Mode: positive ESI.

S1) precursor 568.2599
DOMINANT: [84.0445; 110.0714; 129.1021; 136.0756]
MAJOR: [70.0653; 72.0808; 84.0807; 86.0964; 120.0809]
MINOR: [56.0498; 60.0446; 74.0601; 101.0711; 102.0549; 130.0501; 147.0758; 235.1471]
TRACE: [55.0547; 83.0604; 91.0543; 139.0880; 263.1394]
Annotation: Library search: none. No formula scored well. Fragments with one fitting formula: 136.0756 C8H10NO+, 130.0501 C5H8NO3+, 129.1021 C6H13N2O+, 120.0809 C8H10N+, 110.0714 C5H8N3+, 102.0549 C4H8NO2+, 101.0711 C4H9N2O+, 91.0543 C7H7+, 86.0964 C5H12N+, 84.0807 C5H10N+, 84.0445 C4H6NO+, 83.0604 C4H7N2+, 74.0601 C3H8NO+, 72.0808 C4H10N+, 70.0653 C4H8N+, 60.0446 C2H6NO+, 56.0498 C3H6N+, 55.0547 C4H7+. Possible markers: 136.0756 (tyrosine immonium), 120.0809 (phenylalanine immonium), 110.0714 (histidine immonium). The spectrum may be mixed. Observed at 6.2 min. Energy setting: 32.

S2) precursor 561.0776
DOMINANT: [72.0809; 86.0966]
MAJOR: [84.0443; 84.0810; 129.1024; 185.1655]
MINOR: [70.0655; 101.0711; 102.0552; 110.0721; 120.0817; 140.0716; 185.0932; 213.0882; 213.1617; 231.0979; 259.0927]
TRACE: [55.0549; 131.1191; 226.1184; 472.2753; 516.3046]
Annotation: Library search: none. No formula scored well. Fragments with one fitting formula: 129.1024 C6H13N2O+, 102.0552 C4H8NO2+, 101.0711 C4H9N2O+, 86.0966 C5H12N+, 84.0810 C5H10N+, 84.0443 C4H6NO+, 72.0809 C4H10N+, 70.0655 C4H8N+, 55.0549 C4H7+. Possible markers: 86.0966 (leucine or isoleucine immonium), 84.0810 (lysine or pipecolate immonium), 84.0443 (glutamate or glutamine fragment). The spectrum may be mixed. Observed at 6.2 min. Energy setting: 32.

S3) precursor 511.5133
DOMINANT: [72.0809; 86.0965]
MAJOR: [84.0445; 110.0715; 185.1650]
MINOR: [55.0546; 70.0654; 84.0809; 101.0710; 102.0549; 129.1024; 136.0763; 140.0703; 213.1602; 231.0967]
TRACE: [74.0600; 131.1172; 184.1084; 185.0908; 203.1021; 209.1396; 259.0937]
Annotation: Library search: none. No formula scored well. Fragments with one fitting formula: 140.0703 C7H10NO2+, 136.0763 C8H10NO+, 129.1024 C6H13N2O+, 110.0715 C5H8N3+, 102.0549 C4H8NO2+, 101.0710 C4H9N2O+, 86.0965 C5H12N+, 84.0809 C5H10N+, 84.0445 C4H6NO+, 74.0600 C3H8NO+, 72.0809 C4H10N+, 70.0654 C4H8N+, 55.0546 C4H7+. Possible markers: 110.0715 (histidine immonium), 86.0965 (leucine or isoleucine immonium), 84.0809 (lysine or pipecolate immonium). The spectrum may be mixed. Observed at 6.2 min. Energy setting: 32.

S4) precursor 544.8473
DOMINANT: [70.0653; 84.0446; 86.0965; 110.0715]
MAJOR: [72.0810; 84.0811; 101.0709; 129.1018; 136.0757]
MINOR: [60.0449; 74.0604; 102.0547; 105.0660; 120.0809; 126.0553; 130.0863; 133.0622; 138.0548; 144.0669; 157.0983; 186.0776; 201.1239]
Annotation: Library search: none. No formula scored well. Fragments with one fitting formula: 138.0548 C7H8NO2+, 136.0757 C8H10NO+, 130.0863 C6H12NO2+, 126.0553 C6H8NO2+, 120.0809 C8H10N+, 110.0715 C5H8N3+, 105.0660 C3H9N2O2+, 102.0547 C4H8NO2+, 101.0709 C4H9N2O+, 86.0965 C5H12N+, 84.0811 C5H10N+, 84.0446 C4H6NO+, 74.0604 C3H8NO+, 72.0810 C4H10N+, 70.0653 C4H8N+, 60.0449 C2H6NO+. Possible markers: 136.0757 (tyrosine immonium), 120.0809 (phenylalanine immonium), 110.0715 (histidine immonium). The spectrum may be mixed. Observed at 6.2 min. Energy setting: 32.

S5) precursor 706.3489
DOMINANT: [110.0716 [C5H8N3+]; 129.1023 [C6H13N2O+]]
MAJOR: [70.0653 [C4H8N+]; 84.0445 [C4H6NO+]; 84.0809 [C5H10N+]; 86.0965 [C5H12N+]; 156.0770 [C6H10N3O2+]]
MINOR: [101.0710 [C4H9N2O+]; 120.0809 [C8H10N+]; 121.0279 [C7H5O2+]; 126.0553 [C6H8NO2+]; 138.0543 [C7H8NO2+]; 144.0659 [C6H10NO3+]; 186.0780 [C9H8N5+]; 201.1235 [C9H17N2O3+]; 204.0866; 274.0927]
TRACE: [60.0447 [C2H6NO+]; 167.0338; 168.0658 [C8H10NO3+]; 197.0429; 240.1372]
Annotation: Best ion formula, uncertain: C29H49N9NaO10+. Another ion of the same compound would help confirm this. (p = 0.63) The spectrum may be mixed. Observed at 6.2 min. Energy setting: 32.

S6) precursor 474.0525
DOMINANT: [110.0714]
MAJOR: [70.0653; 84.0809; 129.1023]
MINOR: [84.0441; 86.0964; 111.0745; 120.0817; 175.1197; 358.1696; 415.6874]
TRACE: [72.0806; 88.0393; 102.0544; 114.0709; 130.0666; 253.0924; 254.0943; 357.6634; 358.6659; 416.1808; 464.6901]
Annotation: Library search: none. No formula scored well. Fragments with one fitting formula: 129.1023 C6H13N2O+, 110.0714 C5H8N3+, 88.0393 C3H6NO2+, 86.0964 C5H12N+, 84.0809 C5H10N+, 84.0441 C4H6NO+, 72.0806 C4H10N+, 70.0653 C4H8N+. Possible markers: 110.0714 (histidine immonium), 86.0964 (leucine or isoleucine immonium), 84.0809 (lysine or pipecolate immonium). The spectrum may be mixed. Observed at 6.2 min. Energy setting: 32.

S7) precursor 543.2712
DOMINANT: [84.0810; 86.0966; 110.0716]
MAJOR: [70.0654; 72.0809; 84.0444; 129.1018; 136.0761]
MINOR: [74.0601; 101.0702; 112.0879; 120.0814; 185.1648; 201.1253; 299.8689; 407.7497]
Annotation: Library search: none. Tentative formulas, best first: C30H35N6O4+ (88% of fragment height). Fragments with one fitting formula: 136.0761 C8H10NO+, 120.0814 C8H10N+, 110.0716 C5H8N3+, 86.0966 C5H12N+, 84.0810 C5H10N+, 84.0444 C4H6NO+, 74.0601 C3H8NO+, 72.0809 C4H10N+, 70.0654 C4H8N+. Possible markers: 136.0761 (tyrosine immonium), 120.0814 (phenylalanine immonium), 110.0716 (histidine immonium). The spectrum may be mixed. Observed at 6.2 min. Energy setting: 32.

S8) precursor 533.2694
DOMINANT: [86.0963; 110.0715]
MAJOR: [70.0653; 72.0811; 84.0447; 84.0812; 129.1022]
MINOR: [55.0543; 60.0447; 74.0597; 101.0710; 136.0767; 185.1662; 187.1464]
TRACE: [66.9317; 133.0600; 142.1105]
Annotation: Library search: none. No formula scored well. Fragments with one fitting formula: 129.1022 C6H13N2O+, 110.0715 C5H8N3+, 101.0710 C4H9N2O+, 86.0963 C5H12N+, 84.0812 C5H10N+, 84.0447 C4H6NO+, 74.0597 C3H8NO+, 72.0811 C4H10N+, 70.0653 C4H8N+, 60.0447 C2H6NO+, 55.0543 C4H7+. Possible markers: 110.0715 (histidine immonium), 86.0963 (leucine or isoleucine immonium), 84.0812 (lysine or pipecolate immonium). The spectrum may be mixed. Observed at 6.2 min. Energy setting: 32.

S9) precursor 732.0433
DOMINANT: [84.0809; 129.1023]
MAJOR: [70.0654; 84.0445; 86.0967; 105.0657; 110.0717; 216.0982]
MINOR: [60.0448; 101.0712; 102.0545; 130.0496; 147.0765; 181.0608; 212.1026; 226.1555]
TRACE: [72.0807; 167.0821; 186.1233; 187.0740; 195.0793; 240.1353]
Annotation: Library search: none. No formula scored well. Fragments with one fitting formula: 167.0821 C8H11N2O2+, 147.0765 C5H11N2O3+, 130.0496 C5H8NO3+, 129.1023 C6H13N2O+, 110.0717 C5H8N3+, 105.0657 C3H9N2O2+, 102.0545 C4H8NO2+, 101.0712 C4H9N2O+, 86.0967 C5H12N+, 84.0809 C5H10N+, 84.0445 C4H6NO+, 72.0807 C4H10N+, 70.0654 C4H8N+, 60.0448 C2H6NO+. Possible markers: 110.0717 (histidine immonium), 86.0967 (leucine or isoleucine immonium), 84.0809 (lysine or pipecolate immonium). Observed at 6.2 min. Energy setting: 32.

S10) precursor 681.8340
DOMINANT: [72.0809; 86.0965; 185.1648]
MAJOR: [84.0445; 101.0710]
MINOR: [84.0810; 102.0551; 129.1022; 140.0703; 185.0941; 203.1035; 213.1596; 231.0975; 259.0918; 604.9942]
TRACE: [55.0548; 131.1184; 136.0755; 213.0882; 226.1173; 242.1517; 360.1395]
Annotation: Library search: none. No formula scored well. Fragments with one fitting formula: 136.0755 C8H10NO+, 131.1184 C6H15N2O+, 129.1022 C6H13N2O+, 102.0551 C4H8NO2+, 101.0710 C4H9N2O+, 86.0965 C5H12N+, 84.0810 C5H10N+, 84.0445 C4H6NO+, 72.0809 C4H10N+, 55.0548 C4H7+. Possible markers: 86.0965 (leucine or isoleucine immonium), 84.0810 (lysine or pipecolate immonium), 84.0445 (glutamate or glutamine fragment). Observed at 6.2 min. Energy setting: 32.

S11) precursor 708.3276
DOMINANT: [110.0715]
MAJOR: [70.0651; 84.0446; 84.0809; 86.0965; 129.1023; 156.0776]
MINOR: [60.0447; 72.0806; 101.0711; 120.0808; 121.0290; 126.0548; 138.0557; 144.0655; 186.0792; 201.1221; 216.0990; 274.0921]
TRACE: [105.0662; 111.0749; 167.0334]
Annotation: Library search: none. No formula scored well. Fragments with one fitting formula: 144.0655 C6H10NO3+, 138.0557 C7H8NO2+, 129.1023 C6H13N2O+, 126.0548 C6H8NO2+, 120.0808 C8H10N+, 110.0715 C5H8N3+, 105.0662 C3H9N2O2+, 101.0711 C4H9N2O+, 86.0965 C5H12N+, 84.0809 C5H10N+, 84.0446 C4H6NO+, 72.0806 C4H10N+, 70.0651 C4H8N+, 60.0447 C2H6NO+. Possible markers: 110.0715 (histidine immonium), 86.0965 (leucine or isoleucine immonium), 84.0809 (lysine or pipecolate immonium). The spectrum may be mixed. Observed at 6.2 min. Energy setting: 32.

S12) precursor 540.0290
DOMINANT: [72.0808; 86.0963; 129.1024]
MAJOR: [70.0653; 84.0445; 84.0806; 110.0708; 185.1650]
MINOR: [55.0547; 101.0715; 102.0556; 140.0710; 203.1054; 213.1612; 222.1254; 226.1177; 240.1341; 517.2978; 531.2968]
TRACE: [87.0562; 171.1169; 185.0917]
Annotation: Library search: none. No formula scored well. Fragments with one fitting formula: 171.1169 C13H15+, 140.0710 C7H10NO2+, 129.1024 C6H13N2O+, 110.0708 C5H8N3+, 102.0556 C4H8NO2+, 101.0715 C4H9N2O+, 86.0963 C5H12N+, 84.0806 C5H10N+, 84.0445 C4H6NO+, 72.0808 C4H10N+, 70.0653 C4H8N+, 55.0547 C4H7+. Possible markers: 110.0708 (histidine immonium), 86.0963 (leucine or isoleucine immonium), 84.0806 (lysine or pipecolate immonium). The spectrum may be mixed. Observed at 6.2 min. Energy setting: 32.

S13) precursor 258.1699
DOMINANT: [104.1070 [C5H14NO+]]
MAJOR: [85.0288 [C4H5O2+]; 243.9374; 258.1679 [C13H24NO4+ (precursor)]]
MINOR: [84.9597; 120.0803 [C8H10N+]; 158.8851; 164.8980; 183.9105; 184.0726 [C9H12O4+•]; 211.9153; 229.9284]
Annotation: A weak lead: CAR 6:1, C13H23NO4, [M+H]+. A better scan would help confirm this. (p = 0.60). Observed at 6.2 min. Energy setting: 32.

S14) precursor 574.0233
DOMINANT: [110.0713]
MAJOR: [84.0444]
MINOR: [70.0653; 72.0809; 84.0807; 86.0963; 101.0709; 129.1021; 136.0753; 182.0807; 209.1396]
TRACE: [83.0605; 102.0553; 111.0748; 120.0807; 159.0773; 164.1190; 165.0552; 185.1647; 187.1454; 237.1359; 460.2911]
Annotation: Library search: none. No formula scored well. Fragments with one fitting formula: 129.1021 C6H13N2O+, 120.0807 C8H10N+, 110.0713 C5H8N3+, 102.0553 C4H8NO2+, 101.0709 C4H9N2O+, 86.0963 C5H12N+, 84.0807 C5H10N+, 84.0444 C4H6NO+, 83.0605 C4H7N2+, 72.0809 C4H10N+, 70.0653 C4H8N+. Possible markers: 110.0713 (histidine immonium), 86.0963 (leucine or isoleucine immonium), 84.0807 (lysine or pipecolate immonium). The spectrum may be mixed. Observed at 6.2 min. Energy setting: 32.

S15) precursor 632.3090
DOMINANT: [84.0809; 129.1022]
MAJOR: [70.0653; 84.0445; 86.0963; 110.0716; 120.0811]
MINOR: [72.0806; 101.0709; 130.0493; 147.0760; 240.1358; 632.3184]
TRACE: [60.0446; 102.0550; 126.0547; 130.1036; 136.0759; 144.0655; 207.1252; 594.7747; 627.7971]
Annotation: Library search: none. No formula scored well. Fragments with one fitting formula: 147.0760 C5H11N2O3+, 144.0655 C6H10NO3+, 136.0759 C8H10NO+, 129.1022 C6H13N2O+, 126.0547 C6H8NO2+, 120.0811 C8H10N+, 110.0716 C5H8N3+, 102.0550 C4H8NO2+, 101.0709 C4H9N2O+, 86.0963 C5H12N+, 84.0809 C5H10N+, 84.0445 C4H6NO+, 72.0806 C4H10N+, 70.0653 C4H8N+, 60.0446 C2H6NO+. Possible markers: 120.0811 (phenylalanine immonium), 110.0716 (histidine immonium), 86.0963 (leucine or isoleucine immonium). Observed at 6.2 min. Energy setting: 32.

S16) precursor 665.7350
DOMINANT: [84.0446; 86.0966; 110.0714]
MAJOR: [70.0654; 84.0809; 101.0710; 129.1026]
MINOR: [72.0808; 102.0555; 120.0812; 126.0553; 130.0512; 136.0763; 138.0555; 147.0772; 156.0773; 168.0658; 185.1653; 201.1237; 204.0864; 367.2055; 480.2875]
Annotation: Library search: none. No formula scored well. Fragments with one fitting formula: 168.0658 C8H10NO3+, 138.0555 C7H8NO2+, 136.0763 C8H10NO+, 129.1026 C6H13N2O+, 126.0553 C6H8NO2+, 120.0812 C8H10N+, 110.0714 C5H8N3+, 102.0555 C4H8NO2+, 101.0710 C4H9N2O+, 86.0966 C5H12N+, 84.0809 C5H10N+, 84.0446 C4H6NO+, 72.0808 C4H10N+, 70.0654 C4H8N+. Possible markers: 136.0763 (tyrosine immonium), 120.0812 (phenylalanine immonium), 110.0714 (histidine immonium). The spectrum may be mixed. Observed at 6.3 min. Energy setting: 32.

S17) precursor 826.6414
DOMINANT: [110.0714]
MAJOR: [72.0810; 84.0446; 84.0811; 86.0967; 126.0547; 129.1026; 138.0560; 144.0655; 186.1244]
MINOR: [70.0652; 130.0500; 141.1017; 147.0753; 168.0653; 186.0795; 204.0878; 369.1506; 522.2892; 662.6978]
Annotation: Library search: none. No formula scored well. Fragments with one fitting formula: 168.0653 C8H10NO3+, 144.0655 C6H10NO3+, 130.0500 C5H8NO3+, 129.1026 C6H13N2O+, 126.0547 C6H8NO2+, 110.0714 C5H8N3+, 86.0967 C5H12N+, 84.0811 C5H10N+, 84.0446 C4H6NO+, 72.0810 C4H10N+, 70.0652 C4H8N+. Possible markers: 110.0714 (histidine immonium), 86.0967 (leucine or isoleucine immonium), 84.0811 (lysine or pipecolate immonium). The spectrum may be mixed. Observed at 6.3 min. Energy setting: 32.

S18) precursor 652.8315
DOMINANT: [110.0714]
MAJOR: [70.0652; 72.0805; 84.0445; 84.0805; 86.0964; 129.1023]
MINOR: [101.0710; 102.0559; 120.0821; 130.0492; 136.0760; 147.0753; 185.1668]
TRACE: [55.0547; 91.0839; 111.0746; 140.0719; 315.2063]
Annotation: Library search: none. No formula scored well. Fragments with one fitting formula: 136.0760 C8H10NO+, 129.1023 C6H13N2O+, 110.0714 C5H8N3+, 101.0710 C4H9N2O+, 86.0964 C5H12N+, 84.0805 C5H10N+, 84.0445 C4H6NO+, 72.0805 C4H10N+, 70.0652 C4H8N+, 55.0547 C4H7+. Possible markers: 136.0760 (tyrosine immonium), 110.0714 (histidine immonium), 86.0964 (leucine or isoleucine immonium). Observed at 6.3 min. Energy setting: 32.

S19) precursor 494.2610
DOMINANT: [120.0809 [C8H10N+]]
MAJOR: [70.0652 [C4H8N+]; 84.0444 [C4H6NO+]; 84.0810 [C5H10N+]; 86.0965 [C5H12N+]; 129.1025 [C6H13N2O+]; 130.0499 [C5H8NO3+]; 147.0765 [C5H11N2O3+]]
MINOR: [60.0446 [C2H6NO+]; 101.0708 [C4H9N2O+]; 102.0553 [C4H8NO2+]; 110.0714 [C5H8N3+]; 235.1121 [C17H15O+]; 260.1603 [C11H22N3O4+]; 330.1802 [C18H24N3O3+]]
TRACE: [105.0662 [C3H9N2O2+]; 121.0838; 207.1154; 216.0981 [C8H14N3O4+]; 217.0973 [C12H13N2O2+]; 240.1346 [C11H18N3O3+]; 327.6703]
Annotation: Ion C23H36N5O7+, likely [M+H]+ of C23H35N5O7; structure open. (p = 0.75) The spectrum may be mixed. Observed at 6.3 min. Energy setting: 32.

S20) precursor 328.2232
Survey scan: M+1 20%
DOMINANT: [215.1391 [C10H19N2O3+]]
MAJOR: [70.0653 [C4H8N+]]
MINOR: [86.0966 [C5H12N+]; 328.2240 [C16H30N3O4+ (precursor)]]
TRACE: [72.0809 [C4H10N+]; 98.9849; 110.0710; 171.1490; 183.1498 [C10H19N2O+]; 211.1447 [C11H19N2O2+]; 215.0911]
Annotation: Tentatively CCC(C)C(NC(=O)C1CCCN1C(=O)C(N)C(C)C)C(=O)O or a related isomer (C16H29N3O4, [M+H]+). (p = 0.52). Observed at 6.3 min. Energy setting: 32.
Candidates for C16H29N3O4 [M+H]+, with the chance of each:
Ile-Pro-Val, CCC(C)C(N)C(=O)N1CCCC1C(=O)NC(C(=O)O)C(C)C (28%)
Leu-Pro-Val, CC(C)CC(N)C(=O)N1CCCC1C(=O)NC(C(=O)O)C(C)C (10%)
CCC(C)C(NC(=O)C1CCCN1C(=O)C(N)C(C)C)C(=O)O (3%)
something else (59%)

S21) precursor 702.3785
DOMINANT: [84.0444 [C4H6NO+]; 86.0965 [C5H12N+]; 110.0716 [C5H8N3+]; 129.1024 [C6H13N2O+]]
MAJOR: [70.0654 [C4H8N+]; 72.0809 [C4H10N+]; 84.0808 [C5H10N+]; 101.0712 [C4H9N2O+]; 136.0759 [C8H10NO+]; 223.1088 [C11H15N2O3+]; 702.3718 [C29H52N9O11+ (precursor)]]
MINOR: [102.0552 [C4H8NO2+]; 126.0543 [C6H8NO2+]; 129.0666 [C5H9N2O2+]; 130.0497 [C5H8NO3+]; 147.0769 [C5H11N2O3+]; 216.0980 [C8H14N3O4+]; 235.1452 [C13H19N2O2+]; 242.1492; 243.1391 [C16H19O2+]; 251.1046 [C13H11N6+]; 443.2251]
Annotation: Ion C29H52N9O11+, likely [M+H]+ of C29H51N9O11; structure open. A better scan would help confirm this. (p = 0.91) The spectrum may be mixed. Observed at 6.3 min. Energy setting: 32.

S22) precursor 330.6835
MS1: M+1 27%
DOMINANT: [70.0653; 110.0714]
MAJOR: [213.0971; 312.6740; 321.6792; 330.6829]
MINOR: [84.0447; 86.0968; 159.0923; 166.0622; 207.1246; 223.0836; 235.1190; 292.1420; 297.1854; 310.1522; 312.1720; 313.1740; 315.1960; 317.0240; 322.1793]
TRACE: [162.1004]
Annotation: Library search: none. No formula scored well. Mass differences fit H2O to 312.6740. Fragments with one fitting formula: 110.0714 C5H8N3+, 86.0968 C5H12N+, 84.0447 C4H6NO+, 70.0653 C4H8N+. Possible markers: 110.0714 (histidine immonium), 84.0447 (glutamate or glutamine fragment), 70.0653 (proline immonium). Observed at 6.3 min. Energy setting: 32.

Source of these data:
Organism: Homo sapiens
Instrument: Thermo Q Exactive HF-X Orbitrap
Material: seminal plasma
Birth outcome: Live birth
Clinical group: normal semen quality
Sample: chromatography: Reversed phase; Acquity UPLC HSS T3 C18 (100 x 2.1mm, 1.8um); seminal quality: NSQ
Title: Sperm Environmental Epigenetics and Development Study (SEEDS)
